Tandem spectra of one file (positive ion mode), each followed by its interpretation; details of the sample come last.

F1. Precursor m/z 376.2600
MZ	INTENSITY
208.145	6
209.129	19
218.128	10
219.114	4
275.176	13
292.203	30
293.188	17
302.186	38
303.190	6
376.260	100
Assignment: Likely CC(C)(C)C(=O)Nc1cc(NC(=O)C(C)(C)C)cc(NC(=O)C(C)(C)C)c1 (C21H33N3O3, [M+H]+). Class: Benzene and substituted derivatives. RT 267 s.
Peaks:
  m/z 208.145 C11H18N3O+
  m/z 218.128 C12H16N3O+
  m/z 275.176 C16H23N2O2+ from *c1cc(NC(=O)C(C)(C)C)cc(NC(=O)C(C)(C)C)c1
  m/z 292.203 C18H28O3+•
  m/z 302.186 C17H24N3O2+ (C4H10O lost)
  m/z 376.260 C21H34N3O3+ precursor
Ranked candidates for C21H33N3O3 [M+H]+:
  CC(C)(C)C(=O)Nc1cc(NC(=O)C(C)(C)C)cc(NC(=O)C(C)(C)C)c1 (0.71)
  none of these (0.29)

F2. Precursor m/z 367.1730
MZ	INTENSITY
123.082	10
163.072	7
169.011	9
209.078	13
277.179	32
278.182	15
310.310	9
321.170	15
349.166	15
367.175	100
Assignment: No confident formula. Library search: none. RT 247 s.

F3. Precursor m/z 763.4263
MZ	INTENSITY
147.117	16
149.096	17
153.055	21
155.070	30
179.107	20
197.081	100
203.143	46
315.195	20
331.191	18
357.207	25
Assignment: By mass alone: 155.070 C8H11O3+, 153.055 C8H9O3+, 149.096 C10H13O+, 147.117 C11H15+. No confident formula. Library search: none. RT 315 s.

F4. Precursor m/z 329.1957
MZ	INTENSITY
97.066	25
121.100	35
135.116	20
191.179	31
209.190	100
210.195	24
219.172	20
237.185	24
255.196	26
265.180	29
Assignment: Likely CCCCCCCCCCC(C(=O)O)C1(C(=O)O)CCC(=O)O1 or a close isomer (C17H28O6, [M+H]+). RT 288 s.
Peaks:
  m/z 121.100 C9H13+
  m/z 135.116 C10H15+
  m/z 191.179 C14H23+
  m/z 209.190 C14H25O+
  m/z 237.185 C15H25O2+ (C2H4O4 lost)
  m/z 255.196 C15H27O3+ (C2H2O3 lost)
  m/z 265.180 C16H25O3+ (CH2O2 + H2O lost)
Ranked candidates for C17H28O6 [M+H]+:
  CCCCCCCCCCC(C(=O)O)C1(C(=O)O)CCC(=O)O1 (0.88)
  none of these (0.12)

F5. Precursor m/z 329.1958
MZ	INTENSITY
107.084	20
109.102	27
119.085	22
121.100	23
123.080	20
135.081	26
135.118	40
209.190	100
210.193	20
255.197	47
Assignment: Best ion formula, uncertain: C17H29O6+. Another ion of the same compound would help confirm this. RT 282 s.
Peaks:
  m/z 119.085 C9H11+
  m/z 209.190 C14H25O+

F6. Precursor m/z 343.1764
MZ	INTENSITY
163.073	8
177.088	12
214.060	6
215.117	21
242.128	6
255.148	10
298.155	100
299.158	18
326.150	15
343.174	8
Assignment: [M+H]+ of C18H22N4O3; a weak lead is Polonimide C, CC(C)CC1NC(=O)C(CCC(N)=O)n2c1nc1ccccc1c2=O or something close to it. RT 200 s.
Peaks:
  m/z 214.060 C11H8N3O2+
  m/z 215.117 C13H15N2O+
  m/z 242.128 C14H16N3O+
  m/z 255.148 C16H19N2O+ (C2H4N2O2 lost)
  m/z 298.155 C17H20N3O2+ (CH3NO lost)
  m/z 326.150 C18H20N3O3+ (NH3 lost)
  m/z 343.174 C18H23N4O3+ precursor
Ranked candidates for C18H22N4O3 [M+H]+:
  Polonimide C, CC(C)CC1NC(=O)C(CCC(N)=O)n2c1nc1ccccc1c2=O (0.41)
  CCC(C)C1NC(=O)C(CCC(N)=O)n2c1nc1ccccc1c2=O (0.21)
  none of these (0.38)

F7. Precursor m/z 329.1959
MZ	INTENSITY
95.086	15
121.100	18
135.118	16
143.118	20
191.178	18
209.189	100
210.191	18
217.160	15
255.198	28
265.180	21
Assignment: Likely CCCCCCCCCCC(C(=O)O)C1(C(=O)O)CCC(=O)O1 or a close isomer (C17H28O6, [M+H]+). RT 268 s.
Peaks:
  m/z 95.086 C7H11+
  m/z 121.100 C9H13+
  m/z 191.178 C14H23+
  m/z 209.189 C14H25O+
  m/z 265.180 C16H25O3+ (CH2O2 + H2O lost)
Ranked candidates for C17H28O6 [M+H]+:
  CCCCCCCCCCC(C(=O)O)C1(C(=O)O)CCC(=O)O1 (0.90)
  none of these (0.10)

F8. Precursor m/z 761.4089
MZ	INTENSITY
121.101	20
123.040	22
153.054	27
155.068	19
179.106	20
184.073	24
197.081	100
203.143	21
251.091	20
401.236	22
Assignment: By mass alone: 153.054 C8H9O3+, 121.101 C9H13+. No confident formula. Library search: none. RT 304 s.

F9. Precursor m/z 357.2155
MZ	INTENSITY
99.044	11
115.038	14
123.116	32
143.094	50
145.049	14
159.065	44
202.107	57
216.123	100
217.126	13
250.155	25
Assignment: Likely magnesium adduct ion: MgC17H34N2O2Cl+. RT 176 s.

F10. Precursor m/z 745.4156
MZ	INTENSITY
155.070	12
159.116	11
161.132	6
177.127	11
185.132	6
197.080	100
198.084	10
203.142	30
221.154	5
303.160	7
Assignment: By mass alone: 161.132 C12H17+, 159.116 C12H15+, 155.070 C8H11O3+. No confident formula. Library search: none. RT 332 s.

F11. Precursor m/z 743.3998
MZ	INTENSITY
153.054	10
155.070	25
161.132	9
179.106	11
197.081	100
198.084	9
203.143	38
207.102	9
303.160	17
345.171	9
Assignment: By mass alone: 161.132 C12H17+, 155.070 C8H11O3+, 153.054 C8H9O3+. No confident formula. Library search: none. RT 323 s.

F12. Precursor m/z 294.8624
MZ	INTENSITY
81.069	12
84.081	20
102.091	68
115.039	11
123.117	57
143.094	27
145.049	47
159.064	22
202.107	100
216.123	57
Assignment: By mass alone: 84.081 C5H10N+, 81.069 C6H9+. Possible markers: 84.081 (lysine or pipecolate immonium). No confident formula. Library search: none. RT 163 s.

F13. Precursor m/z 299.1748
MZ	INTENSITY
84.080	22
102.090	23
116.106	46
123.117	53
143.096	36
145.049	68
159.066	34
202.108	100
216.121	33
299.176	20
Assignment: Best ion formula, uncertain: C18H23N2O2+. A better scan would help confirm this. Some main peaks are unassigned, so the spectrum may be mixed. RT 167 s.

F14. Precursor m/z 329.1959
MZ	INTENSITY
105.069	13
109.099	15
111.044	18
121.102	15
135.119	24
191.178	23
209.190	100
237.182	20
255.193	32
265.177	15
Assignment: Likely CCCCCCCCCCC(C(=O)O)C1(C(=O)O)CCC(=O)O1 or a close isomer (C17H28O6, [M+H]+). RT 292 s.
Peaks:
  m/z 105.069 C8H9+
  m/z 111.044 C6H7O2+
  m/z 191.178 C14H23+
  m/z 209.190 C14H25O+
  m/z 255.193 C15H27O3+ (C2H2O3 lost)
Ranked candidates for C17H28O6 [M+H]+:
  CCCCCCCCCCC(C(=O)O)C1(C(=O)O)CCC(=O)O1 (0.87)
  none of these (0.13)

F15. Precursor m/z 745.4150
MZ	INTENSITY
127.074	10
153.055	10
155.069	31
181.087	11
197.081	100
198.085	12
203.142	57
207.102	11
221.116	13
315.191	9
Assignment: By mass alone: 153.055 C8H9O3+. No confident formula. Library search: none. RT 316 s.

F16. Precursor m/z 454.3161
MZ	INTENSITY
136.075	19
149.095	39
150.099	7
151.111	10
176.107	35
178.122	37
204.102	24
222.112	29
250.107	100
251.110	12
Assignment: Best ion formula, uncertain: C25H44NO6+. Another ion of the same compound would help confirm this. RT 351 s.
Peaks:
  m/z 136.075 C8H10NO+
  m/z 149.095 C10H13O+
  m/z 151.111 C10H15O+
  m/z 176.107 C11H14NO+
  m/z 178.122 C11H16NO+
  m/z 204.102 C12H14NO2+
  m/z 222.112 C12H16NO3+

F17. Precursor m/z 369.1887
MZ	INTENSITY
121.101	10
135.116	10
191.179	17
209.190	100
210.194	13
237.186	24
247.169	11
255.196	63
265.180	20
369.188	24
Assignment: [M+Na]+ of C17H30O7; a weak lead is 3-Hydroxytetradecane-1,3,4-tricarboxylate, CCCCCCCCCCC(C(=O)O)C(O)(CCC(=O)O)C(=O)O or something close to it. RT 259 s.
Peaks:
  m/z 121.101 C9H13+
  m/z 135.116 C10H15+
  m/z 191.179 C14H23+
  m/z 209.190 C14H25O+
  m/z 247.169 C16H23O2+
  m/z 265.180 C16H25O3+
  m/z 369.188 C17H30NaO7+ precursor
Ranked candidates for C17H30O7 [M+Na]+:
  3-Hydroxytetradecane-1,3,4-tricarboxylate, CCCCCCCCCCC(C(=O)O)C(O)(CCC(=O)O)C(=O)O (0.37)
  2-hydroxytetradecane-1,2,3-tricarboxylic acid, CCCCCCCCCCCC(C(=O)O)C(O)(CC(=O)O)C(=O)O (0.12)
  none of these (0.51)

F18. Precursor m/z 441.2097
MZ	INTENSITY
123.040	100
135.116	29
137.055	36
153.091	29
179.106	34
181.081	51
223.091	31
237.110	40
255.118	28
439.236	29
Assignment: Best ion formula, uncertain: C22H33O9+. A better scan would help confirm this. Some main peaks are unassigned, so the spectrum may be mixed. RT 356 s.

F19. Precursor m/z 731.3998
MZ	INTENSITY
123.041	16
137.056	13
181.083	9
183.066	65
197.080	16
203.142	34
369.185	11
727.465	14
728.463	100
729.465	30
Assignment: No confident formula. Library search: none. RT 324 s.

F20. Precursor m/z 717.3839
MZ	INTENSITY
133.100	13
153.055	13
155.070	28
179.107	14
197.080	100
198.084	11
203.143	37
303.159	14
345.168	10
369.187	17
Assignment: By mass alone: 153.055 C8H9O3+, 133.100 C10H13+. No confident formula. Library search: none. RT 314 s.

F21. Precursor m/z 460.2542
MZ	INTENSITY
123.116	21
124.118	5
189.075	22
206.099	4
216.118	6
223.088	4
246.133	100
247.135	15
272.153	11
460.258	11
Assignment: C22H38NO9+; most likely C22H37NO9 as [M+H]+. No structure assigned. A better scan would help confirm this. RT 165 s.
Peaks:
  m/z 123.116 C9H15+
  m/z 189.075 C8H13O5+
  m/z 246.133 C11H20NO5+
  m/z 460.258 C22H38NO9+ precursor
Ranked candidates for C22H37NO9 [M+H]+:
  COC(=O)CCC(=O)OC1CC(C)(C)N(CCOC(=O)CCC(=O)OCCO)C(C)(C)C1 (in silico) (0.15)
  none of these (0.85)

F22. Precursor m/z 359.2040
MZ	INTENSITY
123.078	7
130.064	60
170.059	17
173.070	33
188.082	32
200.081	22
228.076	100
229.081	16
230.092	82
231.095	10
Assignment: Best ion formula, uncertain: C14H27N6O5+. A better scan would help confirm this. RT 229 s.
Peaks:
  m/z 130.064 C9H8N+
  m/z 170.059 C11H8NO+
  m/z 173.070 C10H9N2O+
  m/z 188.082 C10H10N3O+
  m/z 200.081 C11H10N3O+
  m/z 230.092 C12H12N3O2+
Ranked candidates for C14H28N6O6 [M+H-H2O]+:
  COCN(CO)c1nc(N(COC)COC)nc(N(COC)COC)n1 (0.30)
  none of these (0.70)

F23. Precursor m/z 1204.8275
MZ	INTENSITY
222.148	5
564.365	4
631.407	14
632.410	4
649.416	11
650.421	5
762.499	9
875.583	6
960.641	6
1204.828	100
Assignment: The ion is C61H110N11O13+. RT 288 s.

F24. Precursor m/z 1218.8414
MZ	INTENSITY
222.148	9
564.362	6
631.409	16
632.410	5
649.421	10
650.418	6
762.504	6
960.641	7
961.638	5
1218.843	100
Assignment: Likely Leucinostatin A, CCC(=O)CC(O)CC(C)CC(NC(=O)C1CC(C)CN1C(=O)C=CC(C)CC)C(=O)NC(C(=O)NC(C)(C)C(=O)NC(CC(C)C)C(=O)NC(CC(C)C)C(=O)NC(C)(C)C(=O)NC(C)(C)C(=O)NCCC(=O)NC(C)CN(C)C)C(O)C(C)C or a close isomer (C62H111N11O13, [M+H]+). RT 293 s.

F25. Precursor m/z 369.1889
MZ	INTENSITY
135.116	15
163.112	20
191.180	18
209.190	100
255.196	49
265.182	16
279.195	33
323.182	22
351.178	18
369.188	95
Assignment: [M+Na]+ of C17H30O7; a weak lead is 3-Hydroxytetradecane-1,3,4-tricarboxylate, CCCCCCCCCCC(C(=O)O)C(O)(CCC(=O)O)C(=O)O or something close to it. RT 262 s.
Peaks:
  m/z 135.116 C10H15+
  m/z 163.112 C11H15O+
  m/z 209.190 C14H25O+
  m/z 255.196 C15H27O3+
  m/z 323.182 C16H28NaO5+ (CH2O2 lost)
  m/z 351.178 C17H28NaO6+ (H2O lost)
  m/z 369.188 C17H30NaO7+ precursor
Ranked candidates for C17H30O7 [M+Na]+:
  3-Hydroxytetradecane-1,3,4-tricarboxylate, CCCCCCCCCCC(C(=O)O)C(O)(CCC(=O)O)C(=O)O (0.36)
  2-hydroxytetradecane-1,2,3-tricarboxylic acid, CCCCCCCCCCCC(C(=O)O)C(O)(CC(=O)O)C(=O)O (0.12)
  none of these (0.52)

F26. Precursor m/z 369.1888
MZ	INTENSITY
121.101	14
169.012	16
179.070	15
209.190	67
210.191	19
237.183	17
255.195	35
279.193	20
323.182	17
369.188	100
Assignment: [M+Na]+ of C17H30O7; a weak lead is 3-Hydroxytetradecane-1,3,4-tricarboxylate, CCCCCCCCCCC(C(=O)O)C(O)(CCC(=O)O)C(=O)O or something close to it. RT 269 s.
Peaks:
  m/z 121.101 C9H13+
  m/z 169.012 C7H5O5+
  m/z 179.070 C10H11O3+
  m/z 209.190 C14H25O+
  m/z 237.183 C15H25O2+
  m/z 255.195 C15H27O3+
  m/z 323.182 C16H28NaO5+ (CH2O2 lost)
  m/z 369.188 C17H30NaO7+ precursor
Ranked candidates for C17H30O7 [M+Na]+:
  3-Hydroxytetradecane-1,3,4-tricarboxylate, CCCCCCCCCCC(C(=O)O)C(O)(CCC(=O)O)C(=O)O (0.35)
  2-hydroxytetradecane-1,2,3-tricarboxylic acid, CCCCCCCCCCCC(C(=O)O)C(O)(CC(=O)O)C(=O)O (0.12)
  none of these (0.53)

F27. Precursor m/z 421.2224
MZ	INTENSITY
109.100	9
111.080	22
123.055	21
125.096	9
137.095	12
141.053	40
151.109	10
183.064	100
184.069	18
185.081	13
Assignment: [M+H]+ of C23H32O7; a weak lead is COc1cc(=O)oc(C(C)=CC(C)(O)C(O)C(C)=CC2(C)OC(C)C3(C)OC23)c1C or something close to it. RT 223 s.
Peaks:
  m/z 109.100 C8H13+
  m/z 111.080 C7H11O+
  m/z 125.096 C8H13O+
  m/z 137.095 C9H13O+
  m/z 141.053 C7H9O3+
  m/z 183.064 C9H11O4+
  m/z 185.081 C9H13O4+

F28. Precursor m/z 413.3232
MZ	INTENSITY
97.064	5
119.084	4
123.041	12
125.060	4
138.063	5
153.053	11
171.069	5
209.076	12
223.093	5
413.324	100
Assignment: By mass alone: 125.060 C7H9O2+, 119.084 C9H11+. No confident formula. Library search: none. RT 365 s.

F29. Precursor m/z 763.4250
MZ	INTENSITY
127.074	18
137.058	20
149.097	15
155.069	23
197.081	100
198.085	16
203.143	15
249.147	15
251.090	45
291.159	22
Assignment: No confident formula. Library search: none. RT 309 s.

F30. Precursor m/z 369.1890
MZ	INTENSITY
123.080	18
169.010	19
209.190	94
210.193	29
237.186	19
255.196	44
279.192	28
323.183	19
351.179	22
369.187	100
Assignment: [M+Na]+ of C17H30O7; a weak lead is 3-Hydroxytetradecane-1,3,4-tricarboxylate, CCCCCCCCCCC(C(=O)O)C(O)(CCC(=O)O)C(=O)O or something close to it. RT 267 s.
Peaks:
  m/z 169.010 C5H6NaO5+
  m/z 209.190 C14H25O+
  m/z 279.192 C15H28NaO3+ (C2H2O4 lost)
  m/z 323.183 C16H28NaO5+ (CH2O2 lost)
  m/z 369.187 C17H30NaO7+ precursor
Ranked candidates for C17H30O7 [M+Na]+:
  3-Hydroxytetradecane-1,3,4-tricarboxylate, CCCCCCCCCCC(C(=O)O)C(O)(CCC(=O)O)C(=O)O (0.36)
  2-hydroxytetradecane-1,2,3-tricarboxylic acid, CCCCCCCCCCCC(C(=O)O)C(O)(CC(=O)O)C(=O)O (0.12)
  none of these (0.52)

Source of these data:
Mass spectrometer: impact HD
Preparation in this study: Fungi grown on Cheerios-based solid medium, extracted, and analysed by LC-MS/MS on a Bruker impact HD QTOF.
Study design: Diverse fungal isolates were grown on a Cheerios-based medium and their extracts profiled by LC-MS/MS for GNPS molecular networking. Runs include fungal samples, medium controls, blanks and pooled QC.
Material: fungal culture extract
Medium: Cheerios-based medium
Run type: medium control
Dataset: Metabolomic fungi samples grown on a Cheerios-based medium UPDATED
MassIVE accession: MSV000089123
